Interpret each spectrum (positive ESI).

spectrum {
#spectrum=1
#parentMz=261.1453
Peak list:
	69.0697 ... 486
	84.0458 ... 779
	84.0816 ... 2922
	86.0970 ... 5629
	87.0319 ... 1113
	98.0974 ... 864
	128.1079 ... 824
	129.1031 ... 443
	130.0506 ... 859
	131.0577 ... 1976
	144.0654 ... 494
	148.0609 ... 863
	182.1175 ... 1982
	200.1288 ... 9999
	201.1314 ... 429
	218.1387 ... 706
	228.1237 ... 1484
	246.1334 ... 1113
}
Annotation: Best ion formula, uncertain: C11H21N2O5+. Confidence 0.86. RT = 0.5 min.
Annotated peaks: 69.0697 C5H9+; 84.0458 C4H6NO+; 84.0816 C5H10N+; 86.0970 C5H12N+; 98.0974 C6H12N+; 128.1079 C7H14NO+; 129.1031 C6H13N2O+; 130.0506 C5H8NO3+; 144.0654 C6H10NO3+; 148.0609 C5H10NO4+; 182.1175 C10H16NO2+ loss of CH5NO3; 200.1288 C10H18NO3+ loss of CH3NO2; 218.1387 C10H20NO4+ loss of HNCO

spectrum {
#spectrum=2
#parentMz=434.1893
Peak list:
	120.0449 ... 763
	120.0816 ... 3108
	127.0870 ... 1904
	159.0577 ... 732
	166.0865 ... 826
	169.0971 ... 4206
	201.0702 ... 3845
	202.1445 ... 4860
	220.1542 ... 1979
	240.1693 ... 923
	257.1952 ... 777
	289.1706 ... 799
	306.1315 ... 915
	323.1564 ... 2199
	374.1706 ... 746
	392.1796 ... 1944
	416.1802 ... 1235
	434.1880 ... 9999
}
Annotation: C17H32N5O4S2+; most likely C17H31N5O4S2 as [M+H]+. No structure assigned. A better scan would help confirm this. Confidence 0.81. RT = 0.7 min.
Annotated peaks: 120.0449 C7H6NO+; 120.0816 C8H10N+; 127.0870 C6H11N2O+; 166.0865 C9H12NO2+; 169.0971 C8H13N2O2+; 202.1445 C10H20NO3+; 220.1542 C10H22NO4+; 240.1693 C7H22N5O4+; 289.1706 C12H25N4O2S+; 306.1315 C12H24N3O2S2+; 374.1706 C15H28N5O2S2+ loss of C2H4O2; 392.1796 C15H30N5O3S2+ loss of C2H2O; 416.1802 C17H30N5O3S2+ loss of H2O; 434.1880 precursor

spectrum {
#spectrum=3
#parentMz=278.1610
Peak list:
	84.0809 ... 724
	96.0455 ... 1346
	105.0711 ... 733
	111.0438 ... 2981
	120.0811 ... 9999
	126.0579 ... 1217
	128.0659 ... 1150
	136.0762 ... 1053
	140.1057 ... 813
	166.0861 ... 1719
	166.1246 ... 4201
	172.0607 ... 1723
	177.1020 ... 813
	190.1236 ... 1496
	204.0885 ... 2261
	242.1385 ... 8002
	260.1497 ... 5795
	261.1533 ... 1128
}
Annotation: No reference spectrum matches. Tentative formulas, best first: C12H24NO6+ 0.87. If right, neutral C12H23NO6, [M+H]+. Under C12H24NO6+: main product ions: 260.1497 C12H22NO5+, 242.1385 C12H20NO4+, 204.0885 C8H14NO5+, 166.0861 C9H12NO2+, 136.0762 C8H10NO+, 120.0811 C8H10N+, 111.0438 C6H7O2+, 105.0711 C8H9+, 96.0455 C5H6NO+, 84.0809 C5H10N+. Mass differences fit H2O to 260.1497. RT = 1.4 min

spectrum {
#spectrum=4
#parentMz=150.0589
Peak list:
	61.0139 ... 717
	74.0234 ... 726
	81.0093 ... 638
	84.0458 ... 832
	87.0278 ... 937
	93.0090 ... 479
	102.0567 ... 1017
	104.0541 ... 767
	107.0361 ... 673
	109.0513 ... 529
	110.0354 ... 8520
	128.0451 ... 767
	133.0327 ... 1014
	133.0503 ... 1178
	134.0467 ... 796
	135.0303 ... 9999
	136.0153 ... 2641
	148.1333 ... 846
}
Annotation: Composition C5H12NO2S+; not identified further. Much of the strong signal is not assigned to this ion. RT = 0.3 min

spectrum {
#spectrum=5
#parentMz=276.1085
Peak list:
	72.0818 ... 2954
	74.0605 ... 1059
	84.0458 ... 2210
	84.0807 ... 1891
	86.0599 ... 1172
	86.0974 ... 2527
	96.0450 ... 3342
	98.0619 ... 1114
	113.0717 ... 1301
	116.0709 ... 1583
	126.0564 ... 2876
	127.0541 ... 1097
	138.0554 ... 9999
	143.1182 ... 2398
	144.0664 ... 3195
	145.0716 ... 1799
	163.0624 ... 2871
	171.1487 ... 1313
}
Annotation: Likely N-Acetylmuramic Acid, CC(=O)NC1C(O)OC(CO)C(O)C1OC(C)C(=O)O (C11H19NO8, [M+H-H2O]+). Class: Organooxygen compounds. Confidence 0.81. RT = 0.5 min.
Structure candidates for C11H19NO8 [M+H-H2O]+, most likely first: N-Acetylmuramic Acid, CC(=O)NC1C(O)OC(CO)C(O)C1OC(C)C(=O)O: 0.81; none of these: 0.19
Annotated peaks: 72.0818 C4H10N+; 74.0605 C3H8NO+; 84.0458 C4H6NO+; 84.0807 C5H10N+; 86.0599 C4H8NO+; 86.0974 C5H12N+; 96.0450 C5H6NO+; 116.0709 C5H10NO2+; 126.0564 C6H8NO2+; 127.0541 C10H7+; 138.0554 C7H8NO2+; 144.0664 C6H10NO3+; 163.0624 C9H9NO2+•

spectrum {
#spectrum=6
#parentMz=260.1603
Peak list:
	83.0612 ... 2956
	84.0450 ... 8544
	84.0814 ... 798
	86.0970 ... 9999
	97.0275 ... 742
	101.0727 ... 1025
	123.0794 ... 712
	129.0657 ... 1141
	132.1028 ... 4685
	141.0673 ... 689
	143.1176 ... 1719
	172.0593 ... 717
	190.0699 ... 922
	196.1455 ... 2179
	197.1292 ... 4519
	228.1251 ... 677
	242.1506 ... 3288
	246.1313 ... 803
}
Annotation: Tentatively Gln-Leu, CC(C)CC(NC(=O)C(N)CCC(N)=O)C(=O)O or a related isomer (C11H21N3O4, [M+H]+). Confidence 0.52. RT = 0.8 min.
Structure candidates for C11H21N3O4 [M+H]+, most likely first: Gln-Leu, CC(C)CC(NC(=O)C(N)CCC(N)=O)C(=O)O: 0.52; Gln-Ile, CCC(C)C(NC(=O)C(N)CCC(N)=O)C(=O)O: 0.05; none of these: 0.43
Annotated peaks: 83.0612 C4H7N2+; 84.0450 C4H6NO+; 84.0814 C5H10N+; 86.0970 C5H12N+; 129.0657 C5H9N2O2+; 132.1028 C6H14NO2+; 141.0673 C6H9N2O2+; 143.1176 C7H15N2O+; 196.1455 C10H18N3O+ loss of CH2O2 + H2O; 197.1292 C10H17N2O2+ loss of CH5NO2; 242.1506 C11H20N3O3+ loss of H2O

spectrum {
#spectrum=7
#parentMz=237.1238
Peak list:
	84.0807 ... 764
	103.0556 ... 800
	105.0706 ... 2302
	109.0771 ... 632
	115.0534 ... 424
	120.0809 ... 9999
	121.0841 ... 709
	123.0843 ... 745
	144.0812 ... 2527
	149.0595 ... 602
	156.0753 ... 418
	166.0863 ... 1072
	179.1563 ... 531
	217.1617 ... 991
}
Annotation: Tentatively Ala-phe, CC(N)C(=O)NC(Cc1ccccc1)C(=O)O or a related isomer (C12H16N2O3, [M+H]+). Confidence 0.60. RT = 1.3 min.
Structure candidates for C12H16N2O3 [M+H]+, most likely first: Ala-phe, CC(N)C(=O)NC(Cc1ccccc1)C(=O)O: 0.40; beta-Ala-Phe, NCCC(=O)NC(Cc1ccccc1)C(=O)O: 0.09; none of these: 0.51
Annotated peaks: 84.0807 C5H10N+; 103.0556 C8H7+; 105.0706 C8H9+; 109.0771 C6H9N2+; 120.0809 C8H10N+; 144.0812 C10H10N+ loss of C2H7NO3; 149.0595 C9H9O2+ loss of C3H8N2O; 166.0863 C9H12NO2+ loss of C3H5NO

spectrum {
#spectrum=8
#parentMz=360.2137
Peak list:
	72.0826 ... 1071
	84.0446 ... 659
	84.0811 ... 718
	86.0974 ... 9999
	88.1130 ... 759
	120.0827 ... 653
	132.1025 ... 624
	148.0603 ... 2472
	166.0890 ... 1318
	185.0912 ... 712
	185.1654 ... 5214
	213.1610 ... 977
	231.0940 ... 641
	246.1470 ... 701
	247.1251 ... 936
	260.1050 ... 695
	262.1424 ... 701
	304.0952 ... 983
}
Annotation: Tentatively Leu-Val-Glu, CC(C)CC(N)C(=O)NC(C(=O)NC(CCC(=O)O)C(=O)O)C(C)C or a related isomer (C16H29N3O6, [M+H]+). Confidence 0.51. RT = 1.0 min.
Structure candidates for C16H29N3O6 [M+H]+, most likely first: Leu-Val-Glu, CC(C)CC(N)C(=O)NC(C(=O)NC(CCC(=O)O)C(=O)O)C(C)C: 0.07; Ile-Val-Glu, CCC(C)C(N)C(=O)NC(C(=O)NC(CCC(=O)O)C(=O)O)C(C)C: 0.06; none of these: 0.87
Annotated peaks: 84.0446 C4H6NO+; 84.0811 C5H10N+; 86.0974 C5H12N+; 88.1130 C5H14N+; 132.1025 C6H14NO2+; 148.0603 C5H10NO4+; 185.1654 C10H21N2O+; 213.1610 C11H21N2O2+

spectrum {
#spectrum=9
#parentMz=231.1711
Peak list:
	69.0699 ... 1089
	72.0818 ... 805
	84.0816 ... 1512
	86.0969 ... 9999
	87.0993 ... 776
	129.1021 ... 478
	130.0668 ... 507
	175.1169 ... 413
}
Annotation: Tentatively H-Ile-Val-OH, CCC(C)C(N)C(=O)NC(C(=O)O)C(C)C or a related isomer (C11H22N2O3, [M+H]+). Confidence 0.54. RT = 1.0 min.
Structure candidates for C11H22N2O3 [M+H]+, most likely first: H-Ile-Val-OH, CCC(C)C(N)C(=O)NC(C(=O)O)C(C)C: 0.49; Leucylvaline, CC(C)CC(N)C(=O)NC(C(=O)O)C(C)C: 0.06; none of these: 0.45
Annotated peaks: 69.0699 C5H9+; 72.0818 C4H10N+; 84.0816 C5H10N+; 86.0969 C5H12N+; 129.1021 C6H13N2O+

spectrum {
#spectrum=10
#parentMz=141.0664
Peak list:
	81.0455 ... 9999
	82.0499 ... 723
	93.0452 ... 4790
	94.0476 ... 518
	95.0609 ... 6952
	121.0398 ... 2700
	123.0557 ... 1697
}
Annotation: Tentatively imidazole propionate, O=C(O)CCc1c[nH]cn1 (C6H8N2O2, [M+H]+). Confidence 0.68. RT = 0.3 min.
Structure candidates for C6H8N2O2 [M+H]+, most likely first: imidazole propionate, O=C(O)CCc1c[nH]cn1: 0.68; none of these: 0.32
Annotated peaks: 81.0455 C4H5N2+ loss of C2H4O2; 93.0452 C5H5N2+ loss of CH4O2; 95.0609 C5H7N2+ loss of CH2O2; 123.0557 C6H7N2O+ loss of H2O

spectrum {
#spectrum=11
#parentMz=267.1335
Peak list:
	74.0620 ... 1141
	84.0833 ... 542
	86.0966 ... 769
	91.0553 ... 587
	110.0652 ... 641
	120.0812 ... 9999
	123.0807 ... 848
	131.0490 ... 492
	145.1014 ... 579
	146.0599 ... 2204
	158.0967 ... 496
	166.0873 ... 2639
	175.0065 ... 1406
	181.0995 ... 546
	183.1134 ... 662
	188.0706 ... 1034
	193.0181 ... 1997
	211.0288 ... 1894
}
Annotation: Tentatively H-Thr-Phe-OH, CC(O)C(N)C(=O)NC(Cc1ccccc1)C(=O)O or a related isomer (C13H18N2O4, [M+H]+). Confidence 0.59. RT = 1.3 min.
Structure candidates for C13H18N2O4 [M+H]+, most likely first: H-Thr-Phe-OH, CC(O)C(N)C(=O)NC(Cc1ccccc1)C(=O)O: 0.31; none of these: 0.69
Annotated peaks: 86.0966 C5H12N+; 91.0553 C7H7+; 120.0812 C8H10N+; 123.0807 C8H11O+; 131.0490 C9H7O+; 145.1014 C11H13+; 146.0599 C9H8NO+; 158.0967 C11H12N+; 166.0873 C9H12NO2+; 183.1134 C9H15N2O2+ loss of C4H4O2; 188.0706 C11H10NO2+ loss of C2H9NO2

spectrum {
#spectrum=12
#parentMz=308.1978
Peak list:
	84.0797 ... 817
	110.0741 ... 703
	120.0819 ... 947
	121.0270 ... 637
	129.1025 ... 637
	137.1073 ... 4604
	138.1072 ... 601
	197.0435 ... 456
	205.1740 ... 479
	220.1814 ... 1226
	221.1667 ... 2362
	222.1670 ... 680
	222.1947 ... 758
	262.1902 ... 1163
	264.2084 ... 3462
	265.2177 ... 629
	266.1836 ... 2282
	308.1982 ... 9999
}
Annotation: C16H26N3O3+; most likely C16H25N3O3 as [M+H]+. No structure assigned. A better scan would help confirm this. Confidence 0.76. RT = 1.5 min.
Annotated peaks: 120.0819 C8H10N+; 121.0270 C5H3N3O+•; 129.1025 C6H13N2O+; 137.1073 C8H13N2+; 220.1814 C13H22N3+ loss of C3H4O3; 221.1667 C13H21N2O+ loss of C3H5NO2; 264.2084 C15H26N3O+ loss of CO2; 308.1982 precursor

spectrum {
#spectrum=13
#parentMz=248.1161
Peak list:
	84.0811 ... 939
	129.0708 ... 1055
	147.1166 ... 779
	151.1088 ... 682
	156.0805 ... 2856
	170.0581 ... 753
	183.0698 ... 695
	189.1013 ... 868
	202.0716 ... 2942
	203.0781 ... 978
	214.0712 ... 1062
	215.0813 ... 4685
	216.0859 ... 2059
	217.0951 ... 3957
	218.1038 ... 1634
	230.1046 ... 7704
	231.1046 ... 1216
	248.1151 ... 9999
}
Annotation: C11H14N5O2+; most likely C11H13N5O2 as [M+H]+. No structure assigned. Confidence 0.83. RT = 2.1 min.
Structure candidates for C11H13N5O2 [M+H]+, most likely first: CC(CO)c1cn2c3nc[nH]c3c(=O)n(C)c2n1 (in silico): 0.14; none of these: 0.86
Annotated peaks: 84.0811 C5H10N+; 189.1013 C9H11N5+•; 202.0716 C9H8N5O+ loss of C2H6O; 215.0813 C10H9N5O+•; 217.0951 C10H11N5O+•; 218.1038 C10H12N5O+ loss of CH2O; 230.1046 C11H12N5O+ loss of H2O; 248.1151 precursor

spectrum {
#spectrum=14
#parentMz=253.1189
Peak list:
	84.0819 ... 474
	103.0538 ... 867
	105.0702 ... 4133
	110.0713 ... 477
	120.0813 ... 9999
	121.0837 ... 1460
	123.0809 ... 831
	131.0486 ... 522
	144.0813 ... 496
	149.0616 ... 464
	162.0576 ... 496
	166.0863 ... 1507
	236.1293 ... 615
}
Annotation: C12H17N2O4+; most likely C12H16N2O4 as [M+H]+. No structure assigned. Confidence 0.79. RT = 1.1 min.
Annotated peaks: 84.0819 C5H10N+; 103.0538 C8H7+; 105.0702 C8H9+; 120.0813 C8H10N+; 123.0809 C8H11O+; 131.0486 C9H7O+; 144.0813 C10H10N+; 166.0863 C9H12NO2+ loss of C3H5NO2

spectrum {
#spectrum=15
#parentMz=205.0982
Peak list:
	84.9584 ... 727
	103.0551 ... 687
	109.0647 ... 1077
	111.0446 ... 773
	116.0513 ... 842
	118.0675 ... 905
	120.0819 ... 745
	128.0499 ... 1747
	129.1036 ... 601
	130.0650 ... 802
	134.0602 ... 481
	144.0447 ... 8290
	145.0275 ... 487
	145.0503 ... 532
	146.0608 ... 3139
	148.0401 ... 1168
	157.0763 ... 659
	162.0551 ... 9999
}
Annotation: Tentatively Tryptophan, NC(Cc1c[nH]c2ccccc12)C(=O)O (C11H12N2O2, [M+H]+). A better scan would help confirm this. Confidence 0.60. RT = 1.0 min.
Structure candidates for C11H12N2O2 [M+H]+, most likely first: Tryptophan, NC(Cc1c[nH]c2ccccc12)C(=O)O: 0.60; none of these: 0.40
Annotated peaks: 103.0551 C8H7+; 109.0647 C7H9O+ loss of C4H4N2O; 111.0446 C6H7O2+ loss of C5H6N2; 120.0819 C8H10N+ loss of C3H3NO2; 128.0499 C9H6N+ loss of C2H7NO2; 130.0650 C9H8N+ loss of C2H5NO2; 134.0602 C8H8NO+ loss of C3H5NO; 144.0447 C9H6NO+ loss of C2H7NO; 146.0608 C9H8NO+ loss of C2H5NO; 148.0401 C8H6NO2+ loss of C3H7N; 157.0763 C10H9N2+ loss of CH4O2; 162.0551 C9H8NO2+ loss of C2H5N

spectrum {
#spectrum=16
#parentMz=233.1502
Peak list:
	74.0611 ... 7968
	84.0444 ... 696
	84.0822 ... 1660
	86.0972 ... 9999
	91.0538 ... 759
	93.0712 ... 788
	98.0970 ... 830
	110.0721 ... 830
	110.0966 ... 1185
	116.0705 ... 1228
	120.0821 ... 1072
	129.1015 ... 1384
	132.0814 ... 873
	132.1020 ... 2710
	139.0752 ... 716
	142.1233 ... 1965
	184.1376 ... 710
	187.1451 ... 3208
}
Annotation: Tentatively Threonylleucine, CC(C)CC(NC(=O)C(N)C(C)O)C(=O)O or a related isomer (C10H20N2O4, [M+H]+). Confidence 0.61. RT = 0.7 min.
Structure candidates for C10H20N2O4 [M+H]+, most likely first: Threonylleucine, CC(C)CC(NC(=O)C(N)C(C)O)C(=O)O: 0.48; Thr-Ile, CCC(C)C(NC(=O)C(N)C(C)O)C(=O)O: 0.07; none of these: 0.45
Annotated peaks: 74.0611 C3H8NO+; 84.0444 C4H6NO+; 84.0822 C5H10N+; 86.0972 C5H12N+; 91.0538 C7H7+; 93.0712 C7H9+; 98.0970 C6H12N+; 110.0966 C7H12N+; 116.0705 C5H10NO2+; 120.0821 C8H10N+; 132.0814 C9H10N+; 132.1020 C6H14NO2+; 139.0752 C8H11O2+ loss of C2H10N2O2; 142.1233 C8H16NO+ loss of C2H5NO3; 187.1451 C9H19N2O2+ loss of CH2O2

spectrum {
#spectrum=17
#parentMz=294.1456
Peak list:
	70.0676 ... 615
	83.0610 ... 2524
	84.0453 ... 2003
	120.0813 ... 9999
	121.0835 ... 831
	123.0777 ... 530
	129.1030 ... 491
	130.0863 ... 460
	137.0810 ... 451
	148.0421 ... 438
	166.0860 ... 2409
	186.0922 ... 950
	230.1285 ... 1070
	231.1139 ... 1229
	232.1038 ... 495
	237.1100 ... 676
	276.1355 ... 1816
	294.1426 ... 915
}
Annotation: Likely Gln-Phe, NC(=O)CCC(N)C(=O)NC(Cc1ccccc1)C(=O)O or a close isomer (C14H19N3O4, [M+H]+). Confidence 0.73. RT = 1.3 min.
Structure candidates for C14H19N3O4 [M+H]+, most likely first: Gln-Phe, NC(=O)CCC(N)C(=O)NC(Cc1ccccc1)C(=O)O: 0.73; none of these: 0.27
Annotated peaks: 83.0610 C4H7N2+; 84.0453 C4H6NO+; 120.0813 C8H10N+; 123.0777 C3H11N2O3+; 129.1030 C6H13N2O+; 130.0863 C6H12NO2+; 137.0810 C5H13O4+; 166.0860 C9H12NO2+; 186.0922 C12H12NO+; 230.1285 C13H16N3O+ loss of CH2O2 + H2O; 231.1139 C13H15N2O2+ loss of CH5NO2; 276.1355 C14H18N3O3+ loss of H2O; 294.1426 precursor

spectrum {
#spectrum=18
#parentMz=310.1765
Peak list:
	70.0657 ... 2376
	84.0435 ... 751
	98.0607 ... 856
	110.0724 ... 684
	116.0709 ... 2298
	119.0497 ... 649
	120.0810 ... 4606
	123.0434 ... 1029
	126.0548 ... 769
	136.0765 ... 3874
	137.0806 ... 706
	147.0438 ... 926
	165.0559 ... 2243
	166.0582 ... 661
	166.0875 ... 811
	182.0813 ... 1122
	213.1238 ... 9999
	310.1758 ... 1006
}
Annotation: Likely Pro-Pro-Pro, O=C(O)C1CCCN1C(=O)C1CCCN1C(=O)C1CCCN1 or a close isomer (C15H23N3O4, [M+H]+). Confidence 0.71. RT = 0.7 min.
Structure candidates for C15H23N3O4 [M+H]+, most likely first: Pro-Pro-Pro, O=C(O)C1CCCN1C(=O)C1CCCN1C(=O)C1CCCN1: 0.71; none of these: 0.29
Annotated peaks: 70.0657 C4H8N+; 84.0435 C4H6NO+; 98.0607 C5H8NO+; 110.0724 C5H8N3+; 116.0709 C5H10NO2+; 119.0497 C8H7O+; 120.0810 C8H10N+; 126.0548 C6H8NO2+; 136.0765 C8H10NO+; 147.0438 C9H7O2+; 165.0559 C9H9O3+; 166.0875 C9H12NO2+; 182.0813 C9H12NO3+; 213.1238 C10H17N2O3+ loss of C5H7NO; 310.1758 precursor

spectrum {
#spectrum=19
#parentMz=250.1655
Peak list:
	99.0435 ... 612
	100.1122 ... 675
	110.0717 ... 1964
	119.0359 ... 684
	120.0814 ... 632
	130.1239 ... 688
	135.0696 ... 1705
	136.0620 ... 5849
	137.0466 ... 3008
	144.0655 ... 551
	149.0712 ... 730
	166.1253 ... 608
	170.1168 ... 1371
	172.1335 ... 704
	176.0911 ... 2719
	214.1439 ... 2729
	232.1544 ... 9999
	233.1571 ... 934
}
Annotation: Best ion formula, uncertain: C11H24NO5+. Confidence 0.50. RT = 0.5 min.
Structure candidates for C11H23NO5 [M+H]+, most likely first: 3,4,5,6-tetrahydroxy-2-(pentylamino)hexanal, CCCCCNC(C=O)C(O)C(O)C(O)CO: 0.40; none of these: 0.60
Annotated peaks: 99.0435 C5H7O2+; 100.1122 C6H14N+; 120.0814 C8H10N+; 130.1239 C7H16NO+; 136.0620 C4H10NO4+; 172.1335 C9H18NO2+ loss of C2H6O3; 176.0911 C7H14NO4+ loss of C4H10O; 214.1439 C11H20NO3+ loss of 2 H2O; 232.1544 C11H22NO4+ loss of H2O

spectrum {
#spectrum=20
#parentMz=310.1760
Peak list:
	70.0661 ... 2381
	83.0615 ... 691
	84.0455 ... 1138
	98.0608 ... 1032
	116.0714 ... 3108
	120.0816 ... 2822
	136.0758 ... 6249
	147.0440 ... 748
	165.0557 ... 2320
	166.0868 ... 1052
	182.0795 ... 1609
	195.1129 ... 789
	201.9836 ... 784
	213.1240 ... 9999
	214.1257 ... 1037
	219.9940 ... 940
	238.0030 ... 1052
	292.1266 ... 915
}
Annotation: Likely Pro-Pro-Pro, O=C(O)C1CCCN1C(=O)C1CCCN1C(=O)C1CCCN1 or a close isomer (C15H23N3O4, [M+H]+). Confidence 0.71. RT = 0.6 min.
Structure candidates for C15H23N3O4 [M+H]+, most likely first: Pro-Pro-Pro, O=C(O)C1CCCN1C(=O)C1CCCN1C(=O)C1CCCN1: 0.71; none of these: 0.29
Annotated peaks: 70.0661 C4H8N+; 83.0615 C4H7N2+; 84.0455 C4H6NO+; 98.0608 C5H8NO+; 116.0714 C5H10NO2+; 120.0816 C8H10N+; 136.0758 C8H10NO+; 147.0440 C9H7O2+; 165.0557 C9H9O3+; 166.0868 C9H12NO2+; 195.1129 C10H15N2O2+; 213.1240 C10H17N2O3+ loss of C5H7NO

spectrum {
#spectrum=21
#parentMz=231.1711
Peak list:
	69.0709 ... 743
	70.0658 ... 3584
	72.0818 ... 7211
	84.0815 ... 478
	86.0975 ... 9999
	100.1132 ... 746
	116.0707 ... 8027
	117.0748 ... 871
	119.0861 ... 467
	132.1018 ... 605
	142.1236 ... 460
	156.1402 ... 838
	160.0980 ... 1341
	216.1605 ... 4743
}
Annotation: Tentatively H-Ile-Val-OH, CCC(C)C(N)C(=O)NC(C(=O)O)C(C)C or a related isomer (C11H22N2O3, [M+H]+). Confidence 0.57. RT = 1.3 min.
Structure candidates for C11H22N2O3 [M+H]+, most likely first: H-Ile-Val-OH, CCC(C)C(N)C(=O)NC(C(=O)O)C(C)C: 0.11; Leucylvaline, CC(C)CC(N)C(=O)NC(C(=O)O)C(C)C: 0.09; none of these: 0.80
Annotated peaks: 69.0709 C5H9+; 70.0658 C4H8N+; 72.0818 C4H10N+; 84.0815 C5H10N+; 86.0975 C5H12N+; 100.1132 C6H14N+; 116.0707 C5H10NO2+; 119.0861 C9H11+; 132.1018 C6H14NO2+ loss of C5H9NO; 142.1236 C8H16NO+ loss of C3H7NO2; 160.0980 C7H14NO3+ loss of C4H9N

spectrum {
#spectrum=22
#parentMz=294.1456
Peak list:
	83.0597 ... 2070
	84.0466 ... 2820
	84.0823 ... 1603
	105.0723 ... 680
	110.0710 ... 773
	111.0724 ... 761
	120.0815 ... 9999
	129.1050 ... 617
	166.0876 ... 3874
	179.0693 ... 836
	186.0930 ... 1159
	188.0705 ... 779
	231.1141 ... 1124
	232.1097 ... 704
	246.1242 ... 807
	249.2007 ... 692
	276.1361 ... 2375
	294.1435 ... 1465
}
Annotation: Likely Gln-Phe, NC(=O)CCC(N)C(=O)NC(Cc1ccccc1)C(=O)O or a close isomer (C14H19N3O4, [M+H]+). Confidence 0.71. RT = 1.3 min.
Structure candidates for C14H19N3O4 [M+H]+, most likely first: Gln-Phe, NC(=O)CCC(N)C(=O)NC(Cc1ccccc1)C(=O)O: 0.71; none of these: 0.29
Annotated peaks: 83.0597 C4H7N2+; 84.0823 C5H10N+; 110.0710 C5H8N3+; 120.0815 C8H10N+; 166.0876 C9H12NO2+; 186.0930 C12H12NO+; 188.0705 C11H10NO2+; 231.1141 C13H15N2O2+ loss of CH5NO2; 232.1097 C12H14N3O2+ loss of C2H6O2; 246.1242 C13H16N3O2+ loss of CH4O2; 276.1361 C14H18N3O3+ loss of H2O; 294.1435 precursor

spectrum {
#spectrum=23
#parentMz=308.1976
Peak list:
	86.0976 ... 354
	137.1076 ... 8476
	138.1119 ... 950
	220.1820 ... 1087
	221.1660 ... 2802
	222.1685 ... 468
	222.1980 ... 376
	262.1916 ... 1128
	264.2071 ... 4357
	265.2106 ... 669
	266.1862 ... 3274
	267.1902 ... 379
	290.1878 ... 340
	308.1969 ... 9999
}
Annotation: C16H26N3O3+; most likely C16H25N3O3 as [M+H]+. No structure assigned. A better scan would help confirm this. Confidence 0.76. RT = 2.0 min.
Annotated peaks: 86.0976 C5H12N+; 137.1076 C8H13N2+; 220.1820 C13H22N3+ loss of C3H4O3; 221.1660 C13H21N2O+ loss of C3H5NO2; 222.1980 C13H24N3+ loss of C3H2O3; 262.1916 C15H24N3O+ loss of CH2O2; 264.2071 C15H26N3O+ loss of CO2; 266.1862 C14H24N3O2+ loss of C2H2O; 290.1878 C16H24N3O2+ loss of H2O; 308.1969 precursor

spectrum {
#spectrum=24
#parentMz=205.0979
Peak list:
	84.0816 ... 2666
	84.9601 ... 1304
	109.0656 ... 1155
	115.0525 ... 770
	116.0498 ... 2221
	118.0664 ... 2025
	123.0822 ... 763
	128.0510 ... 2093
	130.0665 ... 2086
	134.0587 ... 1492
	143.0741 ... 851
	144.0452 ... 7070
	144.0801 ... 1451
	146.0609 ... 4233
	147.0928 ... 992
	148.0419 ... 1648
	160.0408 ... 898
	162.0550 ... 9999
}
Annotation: C11H13N2O2+; most likely C11H12N2O2 as [M+H]+. No structure assigned. A better scan would help confirm this. Confidence 0.91. RT = 1.0 min.
Structure candidates for C11H12N2O2 [M+H]+, most likely first: Tryptophan, NC(Cc1c[nH]c2ccccc12)C(=O)O: 0.18; 2-(1H-indol-3-ylmethylamino)acetic acid, O=C(O)CNCc1c[nH]c2ccccc12: 0.03; none of these: 0.79
Annotated peaks: 84.0816 C5H10N+; 109.0656 C7H9O+ loss of C4H4N2O; 116.0498 C8H6N+ loss of C3H7NO2; 118.0664 C8H8N+ loss of C3H5NO2; 128.0510 C9H6N+ loss of C2H7NO2; 130.0665 C9H8N+ loss of C2H5NO2; 144.0452 C9H6NO+ loss of C2H7NO; 144.0801 C10H10N+ loss of CH3NO2; 146.0609 C9H8NO+ loss of C2H5NO; 147.0928 C9H11N2+ loss of C2H2O2; 160.0408 C9H6NO2+ loss of C2H7N; 162.0550 C9H8NO2+ loss of C2H5N

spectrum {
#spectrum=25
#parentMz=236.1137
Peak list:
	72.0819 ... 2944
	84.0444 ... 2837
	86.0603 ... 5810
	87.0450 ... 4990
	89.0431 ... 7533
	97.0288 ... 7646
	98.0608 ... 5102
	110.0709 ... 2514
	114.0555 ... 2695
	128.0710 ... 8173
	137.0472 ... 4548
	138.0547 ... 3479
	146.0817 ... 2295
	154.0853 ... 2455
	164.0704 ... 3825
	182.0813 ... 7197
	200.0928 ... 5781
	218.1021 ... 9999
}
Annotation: C9H18NO6+; most likely C9H17NO6 as [M+H]+. No structure assigned. Confidence 0.90. RT = 0.3 min.
Annotated peaks: 72.0819 C4H10N+; 84.0444 C4H6NO+; 86.0603 C4H8NO+; 87.0450 C4H7O2+; 97.0288 C5H5O2+; 98.0608 C5H8NO+; 114.0555 C5H8NO2+; 128.0710 C6H10NO2+; 137.0472 C7H7NO2+•; 138.0547 C7H8NO2+ loss of C2H10O4; 146.0817 C6H12NO3+ loss of C3H6O3; 164.0704 C9H10NO2+ loss of H8O4; 182.0813 C9H12NO3+ loss of 3 H2O; 200.0928 C9H14NO4+ loss of 2 H2O; 218.1021 C9H16NO5+ loss of H2O

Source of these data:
Source: Mus musculus
Instrument: maXis
Preparation in this study: Fecal samples extracted with methanol; C18 reversed-phase UHPLC, Bruker maXis Impact, positive polarity LC-MS/MS.
Sample: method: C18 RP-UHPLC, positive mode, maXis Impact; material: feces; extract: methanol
Dataset: SEED Mouse Fecal
Tags: mouse, fecal, SEED
